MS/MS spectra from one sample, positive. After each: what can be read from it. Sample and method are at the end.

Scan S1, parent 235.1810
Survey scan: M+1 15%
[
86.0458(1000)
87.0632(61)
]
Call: Ion formula probably C14H23N2O+. Some main peaks are unassigned, so the spectrum may be mixed. Elutes at 55.6 min. CE 35.

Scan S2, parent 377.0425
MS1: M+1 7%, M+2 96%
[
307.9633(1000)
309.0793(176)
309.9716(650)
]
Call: Likely inorganic or metal-containing ion. This scan alone may not settle the call. Estimated probability 0.78. Elutes at 55.6 min. CE 35.

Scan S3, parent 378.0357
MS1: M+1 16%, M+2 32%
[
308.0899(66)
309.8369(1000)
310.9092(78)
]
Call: Likely inorganic or metal-containing ion. This scan alone may not settle the call. Estimated probability 0.78. Elutes at 55.6 min. CE 35.

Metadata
Listed for the study as a whole: Jatropha curcas, blank sample
MS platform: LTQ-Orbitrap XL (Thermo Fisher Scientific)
This injection: isolate: KDRI2022_SE15_JC0004; organism: Jatropha curcas; tissue: fruit
Study: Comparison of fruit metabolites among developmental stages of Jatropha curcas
